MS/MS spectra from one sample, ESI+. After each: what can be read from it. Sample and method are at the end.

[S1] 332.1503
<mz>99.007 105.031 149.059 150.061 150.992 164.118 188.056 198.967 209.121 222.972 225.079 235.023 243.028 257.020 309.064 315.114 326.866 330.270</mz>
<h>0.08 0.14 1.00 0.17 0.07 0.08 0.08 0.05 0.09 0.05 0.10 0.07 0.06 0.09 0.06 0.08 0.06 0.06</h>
<ion>"C4H3O3+" "" "C9H9O2+" "" "" "" "C7H10NO5+" "" "" "" "" "" "" "" "" "" "" ""</ion>
Result: [M+NH4]+ of C18H18O5; best candidate, uncertain: Diethylene glycol dibenzoate, O=C(OCCOCCOC(=O)c1ccccc1)c1ccccc1. The call may need more than this one scan. Elutes at 102 s.
Candidates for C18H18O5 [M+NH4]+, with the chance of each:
52% Diethylene glycol dibenzoate, O=C(OCCOCCOC(=O)c1ccccc1)c1ccccc1
48% none of these

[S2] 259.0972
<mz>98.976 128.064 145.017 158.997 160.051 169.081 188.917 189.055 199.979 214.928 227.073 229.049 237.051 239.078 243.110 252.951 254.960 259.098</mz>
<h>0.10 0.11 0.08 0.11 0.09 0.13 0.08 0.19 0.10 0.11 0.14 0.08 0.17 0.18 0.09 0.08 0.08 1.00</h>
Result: The ion is C15H15O4+. This scan alone may not settle the call. Elutes at 127 s.

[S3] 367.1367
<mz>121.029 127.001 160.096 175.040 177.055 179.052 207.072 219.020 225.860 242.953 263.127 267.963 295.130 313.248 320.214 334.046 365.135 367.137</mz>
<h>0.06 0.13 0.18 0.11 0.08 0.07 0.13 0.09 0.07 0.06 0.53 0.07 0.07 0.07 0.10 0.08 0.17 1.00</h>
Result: Tentative composition C16H24NaO8+. This scan alone may not settle the call. Elutes at 112 s.

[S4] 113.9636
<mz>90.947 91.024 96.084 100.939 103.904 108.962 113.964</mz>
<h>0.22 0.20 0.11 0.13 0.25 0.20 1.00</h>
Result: Likely inorganic or metal-containing ion. This scan alone may not settle the call. Elutes at 101 s.

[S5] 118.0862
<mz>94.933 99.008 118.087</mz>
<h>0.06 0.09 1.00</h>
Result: Tentative composition C5H12NO2+. This scan alone may not settle the call. Elutes at 115 s.

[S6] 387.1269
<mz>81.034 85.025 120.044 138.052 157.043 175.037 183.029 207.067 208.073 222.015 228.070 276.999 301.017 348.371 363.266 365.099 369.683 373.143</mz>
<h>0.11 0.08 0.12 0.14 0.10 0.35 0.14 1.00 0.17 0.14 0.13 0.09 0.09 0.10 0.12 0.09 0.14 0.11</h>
<ion>"C5H5O+" "" "" "" "" "" "C8H7O5+" "C11H11O4+" "" "" "" "" "C11H9O10+" "" "" "" "" ""</ion>
Result: Ion C17H23O10+, likely [M+H]+ of C17H22O10; structure open. This scan alone may not settle the call. Elutes at 119 s.

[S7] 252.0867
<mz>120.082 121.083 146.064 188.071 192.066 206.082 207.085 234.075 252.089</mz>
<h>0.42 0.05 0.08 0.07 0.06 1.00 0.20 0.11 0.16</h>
<ion>"C8H10N+ phenylalanine immonium" "" "" "C11H10NO2+" "C10H10NO3+ (piece *C(=O)NC(Cc1ccccc1)C(=O)O)" "C11H12NO3+" "" "C12H12NO4+" "precursor"</ion>
Result: [M+H]+ of C12H13NO5, probably n-carboxyacetyl-d-phenylalanine, O=C(O)CC(=O)NC(Cc1ccccc1)C(=O)O. Elutes at 119 s.
Candidates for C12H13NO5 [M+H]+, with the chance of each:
73% n-carboxyacetyl-d-phenylalanine, O=C(O)CC(=O)NC(Cc1ccccc1)C(=O)O
27% none of these

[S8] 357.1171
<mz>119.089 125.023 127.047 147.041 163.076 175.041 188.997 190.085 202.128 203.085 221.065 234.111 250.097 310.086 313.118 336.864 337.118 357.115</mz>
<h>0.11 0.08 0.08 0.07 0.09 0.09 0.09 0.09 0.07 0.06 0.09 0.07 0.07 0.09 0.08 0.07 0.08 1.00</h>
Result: The ion is C14H22NaO9+. This scan alone may not settle the call. Elutes at 122 s.

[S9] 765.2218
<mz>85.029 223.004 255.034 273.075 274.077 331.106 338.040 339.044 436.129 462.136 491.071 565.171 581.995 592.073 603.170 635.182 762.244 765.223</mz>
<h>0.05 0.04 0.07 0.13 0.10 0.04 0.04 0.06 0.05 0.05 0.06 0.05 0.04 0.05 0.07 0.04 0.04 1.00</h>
<ion>"C4H5O2+" "" "" "" "" "" "" "" "" "" "C18H19O16+" "" "" "" "C27H32NaO14+" "" "" "precursor"</ion>
Result: Tentative composition C33H42NaO19+. This scan alone may not settle the call. Elutes at 117 s.
Candidates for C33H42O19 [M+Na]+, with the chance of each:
17% Troxerutin, CC1OC(OCC2OC(Oc3c(-c4ccc(OCCO)c(OCCO)c4)oc4cc(OCCO)cc(O)c4c3=O)C(O)C(O)C2O)C(O)C(O)C1O
3% CC1OC(OCC2OC(Oc3cc(O)c4c(c3)OC(c3ccc(OC5OC(CO)C(O)C(O)C5O)cc3)CC4=O)C(O)C(O)C2O)C(O)C(O)C1O
80% none of these

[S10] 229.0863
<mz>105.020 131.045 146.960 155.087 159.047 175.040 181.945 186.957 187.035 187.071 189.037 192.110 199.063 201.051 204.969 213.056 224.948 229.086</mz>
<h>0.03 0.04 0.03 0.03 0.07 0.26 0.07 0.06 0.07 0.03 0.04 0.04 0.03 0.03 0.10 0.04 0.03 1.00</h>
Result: The ion is C14H13O3+. Elutes at 117 s.

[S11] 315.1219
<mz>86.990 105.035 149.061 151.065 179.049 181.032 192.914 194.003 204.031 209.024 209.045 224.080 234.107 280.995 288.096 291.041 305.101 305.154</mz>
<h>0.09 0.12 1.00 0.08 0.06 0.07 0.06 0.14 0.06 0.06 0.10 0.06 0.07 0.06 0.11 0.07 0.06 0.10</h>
<ion>"" "C7H5O+" "C9H9O2+" "" "C13H7O+" "" "" "" "" "" "C10H9O5+" "" "" "" "" "" "" ""</ion>
Result: [M+H]+ of C18H18O5; best candidate, uncertain: Diethylene glycol dibenzoate, O=C(OCCOCCOC(=O)c1ccccc1)c1ccccc1. This scan alone may not settle the call. Elutes at 107 s.
Candidates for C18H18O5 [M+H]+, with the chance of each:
53% Diethylene glycol dibenzoate, O=C(OCCOCCOC(=O)c1ccccc1)c1ccccc1
47% none of these

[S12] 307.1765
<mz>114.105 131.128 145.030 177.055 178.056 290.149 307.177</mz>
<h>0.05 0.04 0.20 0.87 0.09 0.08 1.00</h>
<ion>"" "C5H15N4+" "" "C10H9O3+" "" "C15H20N3O3+" "precursor"</ion>
Result: [M+H]+ of C15H22N4O3; probably Feruloyl agmatine, COc1cc(C=CC(=O)NCCCCNC(=N)N)ccc1O or a near isomer. Class: Cinnamic acids and derivatives. This scan alone may not settle the call. Elutes at 94 s.
Candidates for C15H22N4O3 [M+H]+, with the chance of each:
24% Feruloyl agmatine, COc1cc(C=CC(=O)NCCCCNC(=N)N)ccc1O
76% none of these

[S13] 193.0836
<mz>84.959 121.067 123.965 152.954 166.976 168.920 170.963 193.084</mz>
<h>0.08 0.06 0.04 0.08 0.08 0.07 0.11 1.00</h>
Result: The ion is C9H14NaO3+. This ion alone may not settle the call. Elutes at 117 s.

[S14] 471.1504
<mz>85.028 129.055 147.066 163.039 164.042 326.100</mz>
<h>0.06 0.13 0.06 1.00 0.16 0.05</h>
<ion>"C4H5O2+" "C6H9O3+" "C6H11O4+" "C9H7O3+" "" ""</ion>
Result: Ion C21H27O12+, likely [M+H]+ of C21H26O12; structure open. Elutes at 99 s.
Candidates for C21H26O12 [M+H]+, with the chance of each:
43% CC1OC(OCC2OC(Oc3ccc4ccc(=O)oc4c3)C(O)C(O)C2O)C(O)C(O)C1O
6% CC1OC(OC2C(Oc3ccc4ccc(=O)oc4c3)OC(CO)C(O)C2O)C(O)C(O)C1O
51% none of these

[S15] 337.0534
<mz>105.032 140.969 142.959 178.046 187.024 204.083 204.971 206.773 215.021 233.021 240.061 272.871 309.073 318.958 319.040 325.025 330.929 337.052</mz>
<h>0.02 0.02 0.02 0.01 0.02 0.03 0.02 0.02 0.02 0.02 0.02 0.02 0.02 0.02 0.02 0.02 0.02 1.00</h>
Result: The ion is C13H14NaO9+. This ion alone may not settle the call. Elutes at 97 s.

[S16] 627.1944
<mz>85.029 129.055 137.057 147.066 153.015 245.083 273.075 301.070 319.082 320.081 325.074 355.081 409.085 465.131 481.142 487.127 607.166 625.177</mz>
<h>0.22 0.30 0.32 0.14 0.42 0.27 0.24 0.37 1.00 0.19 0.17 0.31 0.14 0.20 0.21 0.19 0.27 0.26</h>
<ion>"C4H5O2+" "C6H9O3+" "" "C6H11O4+" "" "" "C15H13O5+" "C16H13O6+" "C16H15O7+" "" "" "C19H15O7+" "C11H21O16+" "" "" "C17H27O16+" "" ""</ion>
Result: Tentative composition C28H35O16+. Class: Flavonoids. Elutes at 115 s.
Candidates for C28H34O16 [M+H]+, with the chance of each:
21% COc1ccc(C2Oc3cc(OC4OC(CO)C(O)C(O)C4OC4OC(C)C(O)C(O)C4O)cc(O)c3C(=O)C2O)cc1O
6% COc1cc(C2Oc3cc(O)cc(O)c3C(=O)C2OC2OC(COC3OC(C)C(O)C(O)C3O)C(O)C(O)C2O)ccc1O
73% none of these

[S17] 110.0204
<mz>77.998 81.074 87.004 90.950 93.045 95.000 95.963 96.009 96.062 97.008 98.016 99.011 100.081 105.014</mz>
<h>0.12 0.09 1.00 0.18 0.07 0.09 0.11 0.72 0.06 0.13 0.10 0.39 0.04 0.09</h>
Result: Likely magnesium adduct ion: MgC2H4N3O+. This scan alone may not settle the call. Elutes at 127 s.

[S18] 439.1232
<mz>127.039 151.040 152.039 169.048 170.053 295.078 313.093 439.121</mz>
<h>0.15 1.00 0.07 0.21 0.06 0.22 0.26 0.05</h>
<ion>"C6H7O3+" "C8H7O3+" "" "" "" "" "C14H17O8+" "precursor"</ion>
Result: Tentative composition C20H23O11+. This scan alone may not settle the call. Elutes at 121 s.
Candidates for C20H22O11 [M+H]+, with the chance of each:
10% COc1cc(C(=O)OCC2OC(Oc3cc(O)cc(O)c3)C(O)C(O)C2O)ccc1O
4% COc1cc(C(=O)c2c(O)cc(O)cc2OC2OC(CO)C(O)C(O)C2O)ccc1O
86% none of these

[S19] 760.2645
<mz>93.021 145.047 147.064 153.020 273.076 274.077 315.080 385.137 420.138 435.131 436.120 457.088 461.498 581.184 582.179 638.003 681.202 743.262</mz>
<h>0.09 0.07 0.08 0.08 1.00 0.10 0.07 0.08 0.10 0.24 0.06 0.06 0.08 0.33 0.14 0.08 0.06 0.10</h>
<ion>"" "" "" "" "C15H13O5+" "" "" "" "C13H26NO14+" "" "" "" "" "C27H33O14+" "C26H32NO14+" "" "C31H37O17+" ""</ion>
Result: Ion C33H46NO19+, likely [M+NH4]+ of C33H42O19; structure open. Elutes at 117 s.
Candidates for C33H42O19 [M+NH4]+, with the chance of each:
14% CC1OC(OC2C(Oc3cc(O)c4c(c3)OC(c3ccc(O)cc3)CC4=O)OC(CO)C(O)C2O)C(O)C(O)C1OC1OC(CO)C(O)C(O)C1O
8% CC1OC(OCC2OC(Oc3cc(O)c4c(c3)OC(c3ccc(OC5OC(CO)C(O)C(O)C5O)cc3)CC4=O)C(O)C(O)C2O)C(O)C(O)C1O
7% CC1OC(OC2C(Oc3cc(O)c4c(c3)OC(c3ccc(OC5OC(CO)C(O)C(O)C5O)cc3)CC4=O)OC(CO)C(O)C2O)C(O)C(O)C1O
4% CC1OC(OCC2OC(OC3=Cc4c(O)cc(O)cc4OC3c3ccc(O)cc3)C(OC3OC(CO)C(O)C(O)C3O)C(O)C2O)C(O)C(O)C1O
67% none of these

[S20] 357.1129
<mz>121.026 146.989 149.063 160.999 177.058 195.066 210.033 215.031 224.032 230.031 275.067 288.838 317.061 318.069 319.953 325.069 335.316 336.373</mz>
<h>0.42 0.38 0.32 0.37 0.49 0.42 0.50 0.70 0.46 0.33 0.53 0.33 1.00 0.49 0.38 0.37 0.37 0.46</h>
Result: Tentative composition C14H22NaO9+. This scan alone may not settle the call. Elutes at 110 s.

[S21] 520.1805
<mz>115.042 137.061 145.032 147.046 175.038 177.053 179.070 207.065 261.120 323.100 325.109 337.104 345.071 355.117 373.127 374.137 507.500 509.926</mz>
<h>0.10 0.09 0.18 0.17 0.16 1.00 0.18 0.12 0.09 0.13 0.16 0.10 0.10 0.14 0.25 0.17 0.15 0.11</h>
<ion>"" "C8H9O2+" "" "C9H7O2+" "C10H7O3+" "" "C10H11O3+" "C11H11O4+" "" "" "C19H17O5+" "C20H17O5+" "" "C20H19O6+" "C20H21O7+" "" "" ""</ion>
Result: Ion C25H30NO11+, likely [M+H]+ of C25H29NO11; structure open. Class: Carboxylic acids and derivatives. This scan alone may not settle the call. Elutes at 128 s.
Candidates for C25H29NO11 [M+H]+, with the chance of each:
19% COc1cc(C(O)C(CO)Oc2ccc(C=CC(=O)NC(CCC(=O)O)C(=O)O)cc2OC)ccc1O (in silico)
81% none of these

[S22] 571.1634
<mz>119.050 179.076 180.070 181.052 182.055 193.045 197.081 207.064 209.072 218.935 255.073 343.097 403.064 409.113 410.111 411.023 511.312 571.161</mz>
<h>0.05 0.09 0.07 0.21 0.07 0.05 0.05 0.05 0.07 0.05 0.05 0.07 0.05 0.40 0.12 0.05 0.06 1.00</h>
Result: The ion is C23H32NaO15+. This scan alone may not settle the call. Elutes at 114 s.

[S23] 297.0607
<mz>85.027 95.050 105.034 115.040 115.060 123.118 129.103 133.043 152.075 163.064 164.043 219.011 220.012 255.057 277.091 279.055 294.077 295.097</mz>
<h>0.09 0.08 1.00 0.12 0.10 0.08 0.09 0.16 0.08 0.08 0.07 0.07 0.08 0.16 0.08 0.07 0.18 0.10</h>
<ion>"C4H5O2+" "C6H7O+" "C7H5O+" "C5H7O3+" "" "" "" "" "" "" "" "" "" "" "" "" "" ""</ion>
Result: Tentative composition C13H13O8+. This scan alone may not settle the call. Elutes at 98 s.
Candidates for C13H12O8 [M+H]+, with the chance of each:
7% 2-(2-benzoyloxy-2-oxoethyl)-2-hydroxybutanedioic acid, O=C(O)CC(O)(CC(=O)OC(=O)c1ccccc1)C(=O)O
5% 2-benzoyloxypropane-1,2,3-tricarboxylic acid, O=C(O)CC(CC(=O)O)(OC(=O)c1ccccc1)C(=O)O
88% none of these

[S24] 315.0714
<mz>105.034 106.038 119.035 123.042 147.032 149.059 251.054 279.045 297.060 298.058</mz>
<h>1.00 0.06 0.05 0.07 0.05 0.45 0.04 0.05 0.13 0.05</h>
<ion>"C7H5O+" "" "C4H7O4+" "" "" "C9H9O2+" "C12H11O6+" "" "C13H13O8+" ""</ion>
Result: [M+H]+ of C13H14O9; best candidate, uncertain: 2-benzoyloxy-3,4,5-trihydroxyhexanedioic acid, O=C(OC(C(=O)O)C(O)C(O)C(O)C(=O)O)c1ccccc1. Elutes at 98 s.
Candidates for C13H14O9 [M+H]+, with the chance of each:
62% 2-benzoyloxy-3,4,5-trihydroxyhexanedioic acid, O=C(OC(C(=O)O)C(O)C(O)C(O)C(=O)O)c1ccccc1
38% none of these

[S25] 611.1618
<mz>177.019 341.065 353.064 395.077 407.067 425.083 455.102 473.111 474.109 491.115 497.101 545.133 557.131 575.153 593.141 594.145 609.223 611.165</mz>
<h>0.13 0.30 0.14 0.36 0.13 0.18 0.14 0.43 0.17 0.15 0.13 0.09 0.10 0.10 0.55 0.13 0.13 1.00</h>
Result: The ion is C27H31O16+. Elutes at 103 s.

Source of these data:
Organism: Citrus sinensis
MS platform: maXis 4G
Preparation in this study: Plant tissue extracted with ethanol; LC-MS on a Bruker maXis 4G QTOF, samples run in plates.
Hlb disease rating: 1
Health: Survivor
Genotype: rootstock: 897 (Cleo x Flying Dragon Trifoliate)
Material: Budwood
Strain: Ruby Red
Data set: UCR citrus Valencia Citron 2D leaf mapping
